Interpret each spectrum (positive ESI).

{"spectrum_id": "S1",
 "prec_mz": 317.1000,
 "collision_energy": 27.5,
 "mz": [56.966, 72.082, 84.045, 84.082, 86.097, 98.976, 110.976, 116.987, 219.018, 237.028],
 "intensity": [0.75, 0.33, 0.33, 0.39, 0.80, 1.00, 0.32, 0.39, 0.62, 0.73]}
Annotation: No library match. No formula scored well. Low-mass fragments fit 86.097 C5H12N+. Often a marker: 86.097 (leucine or isoleucine immonium); isomers are possible.

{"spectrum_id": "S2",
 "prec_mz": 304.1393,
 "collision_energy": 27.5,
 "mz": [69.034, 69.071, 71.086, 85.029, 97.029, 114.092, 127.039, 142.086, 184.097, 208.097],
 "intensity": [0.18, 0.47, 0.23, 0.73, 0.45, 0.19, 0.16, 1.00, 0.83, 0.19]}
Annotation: Ion C13H22NO7+, likely [M+H]+ of C13H21NO7; structure open. Confidence 0.81.
Peak assignments: m/z 208.097 C11H14NO3+ | m/z 184.097 C9H14NO3+ | m/z 142.086 C7H12NO2+ | m/z 127.039 C6H7O3+ | m/z 114.092 C6H12NO+ | m/z 97.029 C5H5O2+ | m/z 85.029 C4H5O2+ | m/z 71.086 C5H11+ | m/z 69.071 C5H9+ | m/z 69.034 C4H5O+

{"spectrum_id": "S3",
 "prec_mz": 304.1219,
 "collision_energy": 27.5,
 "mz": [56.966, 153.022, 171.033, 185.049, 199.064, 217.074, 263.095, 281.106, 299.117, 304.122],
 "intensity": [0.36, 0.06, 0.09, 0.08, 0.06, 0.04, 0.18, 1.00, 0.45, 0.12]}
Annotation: Reads as calcium adduct ion (CaC15H22NO3+). Confidence 0.71.

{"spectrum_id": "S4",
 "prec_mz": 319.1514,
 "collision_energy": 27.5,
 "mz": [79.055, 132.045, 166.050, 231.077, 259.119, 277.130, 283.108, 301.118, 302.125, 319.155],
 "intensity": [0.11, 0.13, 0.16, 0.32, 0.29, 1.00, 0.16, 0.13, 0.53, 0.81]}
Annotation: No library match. No formula scored well. Precursor loses NH3 to 302.125.

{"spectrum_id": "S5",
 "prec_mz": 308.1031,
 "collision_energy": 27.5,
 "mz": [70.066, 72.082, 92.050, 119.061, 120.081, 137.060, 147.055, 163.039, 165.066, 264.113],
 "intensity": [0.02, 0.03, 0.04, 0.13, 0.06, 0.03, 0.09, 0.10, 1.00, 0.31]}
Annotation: Best ion formula, uncertain: C17H14N3O3+. Confidence 0.59.
Peak assignments: m/z 264.113 C16H14N3O+ | m/z 165.066 C8H9N2O2+ | m/z 163.039 C9H7O3+ | m/z 147.055 C8H7N2O+ | m/z 119.061 C7H7N2+ | m/z 92.050 C6H6N+

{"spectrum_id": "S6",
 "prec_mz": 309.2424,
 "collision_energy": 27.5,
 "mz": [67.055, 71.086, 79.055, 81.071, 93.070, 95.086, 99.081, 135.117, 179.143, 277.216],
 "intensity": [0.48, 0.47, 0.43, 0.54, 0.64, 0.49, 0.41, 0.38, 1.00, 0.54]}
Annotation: A weak lead: FA 18:3;O methyl ester, C19H32O3, [M+H]+. Confidence 0.64.
Peak assignments: m/z 277.216 C18H29O2+ | m/z 179.143 C12H19O+ | m/z 135.117 C10H15+ | m/z 99.081 C6H11O+ | m/z 95.086 C7H11+ | m/z 93.070 C7H9+ | m/z 81.071 C6H9+ | m/z 79.055 C6H7+ | m/z 71.086 C5H11+ | m/z 67.055 C5H7+

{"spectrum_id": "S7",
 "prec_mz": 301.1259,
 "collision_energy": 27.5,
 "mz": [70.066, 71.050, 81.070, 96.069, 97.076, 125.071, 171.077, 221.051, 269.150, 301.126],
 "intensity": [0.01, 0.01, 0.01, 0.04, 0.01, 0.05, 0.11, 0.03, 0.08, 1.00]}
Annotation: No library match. No formula scored well. Low-mass fragments fit 171.077 C7H11N2O3+, 125.071 C6H9N2O+, 97.076 C5H9N2+, 81.070 C6H9+, 71.050 C4H7O+.

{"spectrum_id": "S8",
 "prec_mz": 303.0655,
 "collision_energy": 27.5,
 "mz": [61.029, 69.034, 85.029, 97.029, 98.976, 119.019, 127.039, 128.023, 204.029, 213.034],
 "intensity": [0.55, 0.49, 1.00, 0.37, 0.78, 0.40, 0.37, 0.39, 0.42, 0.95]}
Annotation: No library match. No formula scored well. Low-mass fragments fit 127.039 C6H7O3+, 97.029 C5H5O2+.

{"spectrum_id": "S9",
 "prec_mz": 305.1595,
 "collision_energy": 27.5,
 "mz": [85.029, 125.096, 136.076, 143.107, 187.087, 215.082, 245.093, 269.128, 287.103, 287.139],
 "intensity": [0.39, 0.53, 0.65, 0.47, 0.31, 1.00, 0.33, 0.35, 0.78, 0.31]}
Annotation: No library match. No formula scored well. Precursor loses C6H10O5 to 143.107, C6H12O6 to 125.096. Low-mass fragments fit 143.107 C8H15O2+, 136.076 C8H10NO+, 125.096 C8H13O+. Often a marker: 136.076 (tyrosine immonium); isomers are possible.

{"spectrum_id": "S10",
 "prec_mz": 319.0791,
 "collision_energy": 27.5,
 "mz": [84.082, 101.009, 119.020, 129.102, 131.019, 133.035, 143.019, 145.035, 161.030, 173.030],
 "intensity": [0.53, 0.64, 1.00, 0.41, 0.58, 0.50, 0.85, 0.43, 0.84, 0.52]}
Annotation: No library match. No formula scored well. Low-mass fragments fit 129.102 C6H13N2O+.

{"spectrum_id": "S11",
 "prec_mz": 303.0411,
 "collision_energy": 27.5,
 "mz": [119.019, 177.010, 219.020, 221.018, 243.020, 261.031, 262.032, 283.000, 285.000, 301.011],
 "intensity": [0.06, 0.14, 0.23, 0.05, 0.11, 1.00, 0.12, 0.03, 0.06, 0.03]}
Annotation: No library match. No formula scored well. Precursor loses C2H2O to 261.031, C2H4O2 to 243.020.

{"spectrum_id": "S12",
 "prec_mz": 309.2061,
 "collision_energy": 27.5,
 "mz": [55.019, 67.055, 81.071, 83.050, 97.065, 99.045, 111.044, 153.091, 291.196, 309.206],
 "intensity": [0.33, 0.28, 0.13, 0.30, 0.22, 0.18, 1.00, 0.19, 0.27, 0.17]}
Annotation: A weak lead: FA 18:4;O2, C18H28O4, [M+H]+. Confidence 0.56.
Peak assignments: m/z 309.206 C18H29O4+ (precursor) | m/z 291.196 C18H27O3+ | m/z 153.091 C9H13O2+ | m/z 111.044 C6H7O2+ | m/z 99.045 C5H7O2+ | m/z 97.065 C6H9O+ | m/z 83.050 C5H7O+ | m/z 81.071 C6H9+ | m/z 67.055 C5H7+ | m/z 55.019 C3H3O+

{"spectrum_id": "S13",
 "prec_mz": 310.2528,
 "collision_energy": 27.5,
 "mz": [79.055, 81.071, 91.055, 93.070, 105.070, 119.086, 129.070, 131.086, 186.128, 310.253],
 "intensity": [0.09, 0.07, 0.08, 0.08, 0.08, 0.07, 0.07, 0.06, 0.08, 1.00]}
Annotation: Best ion formula, uncertain: C22H32N+. Confidence 0.77.
Peak assignments: m/z 310.253 C22H32N+ (precursor) | m/z 186.128 C13H16N+ | m/z 131.086 C10H11+ | m/z 129.070 C10H9+ | m/z 119.086 C9H11+ | m/z 105.070 C8H9+ | m/z 93.070 C7H9+ | m/z 91.055 C7H7+ | m/z 81.071 C6H9+ | m/z 79.055 C6H7+

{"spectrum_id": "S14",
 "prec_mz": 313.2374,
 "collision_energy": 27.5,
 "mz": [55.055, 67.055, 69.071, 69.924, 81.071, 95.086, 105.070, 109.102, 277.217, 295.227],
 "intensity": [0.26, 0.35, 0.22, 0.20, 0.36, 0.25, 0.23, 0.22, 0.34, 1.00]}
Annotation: Ion C18H33O4+, likely [M+H]+ of C18H32O4; structure open. Confidence 0.88.
Peak assignments: m/z 295.227 C18H31O3+ | m/z 277.217 C18H29O2+ | m/z 109.102 C8H13+ | m/z 105.070 C8H9+ | m/z 95.086 C7H11+ | m/z 81.071 C6H9+ | m/z 69.071 C5H9+ | m/z 67.055 C5H7+ | m/z 55.055 C4H7+

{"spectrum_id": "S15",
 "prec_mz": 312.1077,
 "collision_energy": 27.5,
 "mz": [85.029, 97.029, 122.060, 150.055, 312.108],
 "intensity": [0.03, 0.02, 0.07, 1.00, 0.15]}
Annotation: Ion C14H18NO7+, likely [M+H]+ of C14H17NO7; structure open. Confidence 0.88.
Peak assignments: m/z 312.108 C14H18NO7+ (precursor) | m/z 150.055 C8H8NO2+ | m/z 122.060 C7H8NO+

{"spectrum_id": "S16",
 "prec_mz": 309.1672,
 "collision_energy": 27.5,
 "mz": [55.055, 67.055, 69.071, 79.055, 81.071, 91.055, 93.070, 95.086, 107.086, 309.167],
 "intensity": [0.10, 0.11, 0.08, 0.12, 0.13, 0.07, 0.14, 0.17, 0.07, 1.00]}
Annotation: Best ion formula, uncertain: C15H26NaO5+. Confidence 0.59.
Peak assignments: m/z 309.167 C15H26NaO5+ (precursor) | m/z 107.086 C8H11+ | m/z 95.086 C7H11+ | m/z 93.070 C7H9+ | m/z 91.055 C7H7+ | m/z 81.071 C6H9+ | m/z 79.055 C6H7+ | m/z 69.071 C5H9+ | m/z 67.055 C5H7+ | m/z 55.055 C4H7+

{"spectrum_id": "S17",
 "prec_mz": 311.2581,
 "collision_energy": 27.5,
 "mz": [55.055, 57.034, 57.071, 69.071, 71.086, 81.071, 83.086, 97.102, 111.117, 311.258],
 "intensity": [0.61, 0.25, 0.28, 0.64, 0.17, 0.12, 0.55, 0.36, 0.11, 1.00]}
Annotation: A weak lead: MG 16:1, C19H36O4, [M+H-H2O]+. Confidence 0.52.
Peak assignments: m/z 311.258 C19H35O3+ (precursor) | m/z 111.117 C8H15+ | m/z 97.102 C7H13+ | m/z 83.086 C6H11+ | m/z 81.071 C6H9+ | m/z 71.086 C5H11+ | m/z 69.071 C5H9+ | m/z 57.071 C4H9+ | m/z 57.034 C3H5O+ | m/z 55.055 C4H7+

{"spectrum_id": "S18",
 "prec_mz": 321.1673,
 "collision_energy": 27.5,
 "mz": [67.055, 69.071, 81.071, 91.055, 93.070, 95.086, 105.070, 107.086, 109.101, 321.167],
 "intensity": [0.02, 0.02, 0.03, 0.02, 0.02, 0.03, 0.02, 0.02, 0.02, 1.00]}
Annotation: Ion C16H26NaO5+, likely [M+Na]+ of C16H26O5; structure open. Confidence 0.87.
Possible structures for C16H26O5 [M+Na]+ (probability): CC1CCC2C(C)C(O)OC3OC4(C)CCC1C32COO4 (0.10) | Artemether, COC1OC2OC3(C)CCC4C(C)CCC(C1C)C24OO3 (0.06) | not listed (0.84)
Peak assignments: m/z 321.167 C16H26NaO5+ (precursor) | m/z 109.101 C8H13+ | m/z 107.086 C8H11+ | m/z 105.070 C8H9+ | m/z 95.086 C7H11+ | m/z 93.070 C7H9+ | m/z 91.055 C7H7+ | m/z 81.071 C6H9+ | m/z 69.071 C5H9+ | m/z 67.055 C5H7+

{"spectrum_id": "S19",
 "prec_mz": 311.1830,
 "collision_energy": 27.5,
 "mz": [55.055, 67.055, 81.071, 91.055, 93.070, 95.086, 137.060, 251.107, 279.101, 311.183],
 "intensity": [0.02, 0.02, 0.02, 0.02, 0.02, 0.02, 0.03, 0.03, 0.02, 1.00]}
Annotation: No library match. No formula scored well. Low-mass fragments fit 95.086 C7H11+, 93.070 C7H9+, 91.055 C7H7+. Often a marker: 91.055 (benzyl or tropylium); isomers are possible.

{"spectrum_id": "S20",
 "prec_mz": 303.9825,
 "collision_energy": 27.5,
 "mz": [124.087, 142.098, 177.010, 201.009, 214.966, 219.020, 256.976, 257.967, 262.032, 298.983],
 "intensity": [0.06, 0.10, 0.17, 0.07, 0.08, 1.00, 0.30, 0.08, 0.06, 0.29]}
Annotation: Reads as metal adduct ion. Confidence 0.52.

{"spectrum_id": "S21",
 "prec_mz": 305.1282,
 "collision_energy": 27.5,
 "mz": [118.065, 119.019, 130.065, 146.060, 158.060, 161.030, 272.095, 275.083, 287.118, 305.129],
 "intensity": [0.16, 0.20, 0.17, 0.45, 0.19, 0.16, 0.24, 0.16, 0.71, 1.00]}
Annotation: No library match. Candidate ion formulas, none certain: C19H17N2O2+ 0.78; C11H21N4O4S+ 0.10. If right, neutral C19H16N2O2, [M+H]+. Under C19H17N2O2+: peaks explained: 287.118 C19H15N2O+, 275.083 C17H11N2O2+, 158.060 C10H8NO+, 146.060 C9H8NO+, 130.065 C9H8N+, 118.065 C8H8N+. Precursor loses H2O to 287.118.

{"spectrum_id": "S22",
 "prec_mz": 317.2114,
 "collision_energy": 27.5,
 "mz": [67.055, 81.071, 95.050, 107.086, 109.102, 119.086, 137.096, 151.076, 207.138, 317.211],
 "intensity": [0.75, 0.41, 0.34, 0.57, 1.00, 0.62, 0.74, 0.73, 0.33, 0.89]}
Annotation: Ion C20H29O3+, likely [M+H]+ of C20H28O3; structure open. Confidence 0.78.
Possible structures for C20H28O3 [M+H]+ (probability): hydroxyretinoate, CC(C=CC1=C(C)C(O)CCC1(C)C)=CC=CC(C)=CC(=O)O (0.18) | CC(C=CC1=C(C)C(=O)C(O)CC1(C)C)=CC=CC(C)=CCO (0.07) | CC(C=CC=C(C)C=CC(=O)C1(C)CC(O)CC1(C)C)=CC=O (0.05) | CC(C=CC=C(C)C=CC12OC1(C)CC(O)CC2(C)C)=CC=O (in silico) (0.03) | not listed (0.67)
Peak assignments: m/z 317.211 C20H29O3+ (precursor) | m/z 207.138 C13H19O2+ | m/z 151.076 C9H11O2+ | m/z 137.096 C9H13O+ | m/z 119.086 C9H11+ | m/z 109.102 C8H13+ | m/z 107.086 C8H11+ | m/z 95.050 C6H7O+ | m/z 81.071 C6H9+ | m/z 67.055 C5H7+

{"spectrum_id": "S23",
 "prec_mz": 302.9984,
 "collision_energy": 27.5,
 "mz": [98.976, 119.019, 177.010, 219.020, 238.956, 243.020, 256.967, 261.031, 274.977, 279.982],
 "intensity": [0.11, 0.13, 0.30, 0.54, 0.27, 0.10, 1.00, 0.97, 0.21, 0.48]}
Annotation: Reads as metal adduct ion. Confidence 0.56.

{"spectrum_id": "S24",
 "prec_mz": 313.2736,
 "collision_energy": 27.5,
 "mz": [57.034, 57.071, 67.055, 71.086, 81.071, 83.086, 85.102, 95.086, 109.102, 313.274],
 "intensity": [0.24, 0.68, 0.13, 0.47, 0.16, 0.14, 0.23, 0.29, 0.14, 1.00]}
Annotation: Probably MG 16:0, C19H38O4, as [M+H-H2O]+. Confidence 0.84.
Peak assignments: m/z 313.274 C19H37O3+ (precursor) | m/z 109.102 C8H13+ | m/z 95.086 C7H11+ | m/z 85.102 C6H13+ | m/z 83.086 C6H11+ | m/z 81.071 C6H9+ | m/z 71.086 C5H11+ | m/z 67.055 C5H7+ | m/z 57.071 C4H9+ | m/z 57.034 C3H5O+

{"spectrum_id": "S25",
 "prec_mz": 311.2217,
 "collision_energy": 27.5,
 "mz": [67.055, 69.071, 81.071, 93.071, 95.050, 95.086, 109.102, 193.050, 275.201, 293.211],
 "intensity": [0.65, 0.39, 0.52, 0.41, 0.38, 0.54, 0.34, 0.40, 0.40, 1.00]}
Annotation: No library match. No formula scored well. Precursor loses H2O to 293.211, 2 H2O to 275.201. Low-mass fragments fit 109.102 C8H13+, 95.086 C7H11+, 93.071 C7H9+.

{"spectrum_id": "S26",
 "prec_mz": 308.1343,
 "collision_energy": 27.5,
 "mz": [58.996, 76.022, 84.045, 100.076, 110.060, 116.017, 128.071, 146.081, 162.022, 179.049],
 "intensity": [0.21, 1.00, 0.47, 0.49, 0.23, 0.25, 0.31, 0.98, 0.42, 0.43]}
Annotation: Ion C12H22NO8+, likely [M+H]+ of C12H21NO8; structure open. Confidence 0.88.
Peak assignments: m/z 146.081 C6H12NO3+ | m/z 128.071 C6H10NO2+ | m/z 110.060 C6H8NO+ | m/z 100.076 C5H10NO+ | m/z 84.045 C4H6NO+

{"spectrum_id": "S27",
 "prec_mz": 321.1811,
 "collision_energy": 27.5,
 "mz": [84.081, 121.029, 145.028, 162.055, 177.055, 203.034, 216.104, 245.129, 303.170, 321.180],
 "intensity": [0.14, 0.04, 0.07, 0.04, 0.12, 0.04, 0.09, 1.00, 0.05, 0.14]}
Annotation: Ion C17H25N2O4+, likely [M+H]+ of C17H24N2O4; structure open. Confidence 0.82.
Peak assignments: m/z 321.180 C17H25N2O4+ (precursor) | m/z 245.129 C14H17N2O2+ | m/z 177.055 C10H9O3+ | m/z 162.055 C9H8NO2+ | m/z 145.028 C9H5O2+ | m/z 84.081 C5H10N+

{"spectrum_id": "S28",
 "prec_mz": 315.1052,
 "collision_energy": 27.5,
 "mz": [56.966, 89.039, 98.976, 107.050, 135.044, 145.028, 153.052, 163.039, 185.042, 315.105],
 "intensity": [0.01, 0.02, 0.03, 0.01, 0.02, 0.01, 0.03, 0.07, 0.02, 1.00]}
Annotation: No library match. No formula scored well. Precursor loses C6H10O5 to 153.052. Low-mass fragments fit 107.050 C7H7O+, 89.039 C7H5+.

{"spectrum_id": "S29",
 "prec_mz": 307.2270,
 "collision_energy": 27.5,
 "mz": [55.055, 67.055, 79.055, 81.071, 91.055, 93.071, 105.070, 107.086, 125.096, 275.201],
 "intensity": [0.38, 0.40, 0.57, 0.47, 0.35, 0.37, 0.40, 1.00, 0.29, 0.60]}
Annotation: A weak lead: FA 18:4;O methyl ester, C19H30O3, [M+H]+. Confidence 0.50.
Peak assignments: m/z 275.201 C18H27O2+ | m/z 125.096 C8H13O+ | m/z 107.086 C8H11+ | m/z 105.070 C8H9+ | m/z 93.071 C7H9+ | m/z 91.055 C7H7+ | m/z 81.071 C6H9+ | m/z 79.055 C6H7+ | m/z 67.055 C5H7+ | m/z 55.055 C4H7+

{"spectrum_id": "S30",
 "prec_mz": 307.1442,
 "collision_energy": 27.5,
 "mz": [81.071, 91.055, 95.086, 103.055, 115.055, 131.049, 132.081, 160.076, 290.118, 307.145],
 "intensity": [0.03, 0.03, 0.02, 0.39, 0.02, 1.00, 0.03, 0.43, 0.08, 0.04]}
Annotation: Tentatively N-[2-(5-hydroxy-1H-indol-3-yl)ethyl]-3-phenylprop-2-enamide, O=C(C=Cc1ccccc1)NCCc1c[nH]c2ccc(O)cc12 (C19H18N2O2, [M+H]+). Confidence 0.59.
Possible structures for C19H18N2O2 [M+H]+ (probability): N-[2-(5-hydroxy-1H-indol-3-yl)ethyl]-3-phenylprop-2-enamide, O=C(C=Cc1ccccc1)NCCc1c[nH]c2ccc(O)cc12 (0.59) | not listed (0.41)
Peak assignments: m/z 307.145 C19H19N2O2+ (precursor) | m/z 290.118 C19H16NO2+ | m/z 160.076 C10H10NO+ | m/z 131.049 C9H7O+ | m/z 103.055 C8H7+

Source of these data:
Study organism: Phyllostachys edulis
Mass spectrometer: Q Exactive
Study: Reference metabolome of Phyllostachys edulis, several tissues, redundant spectra removed
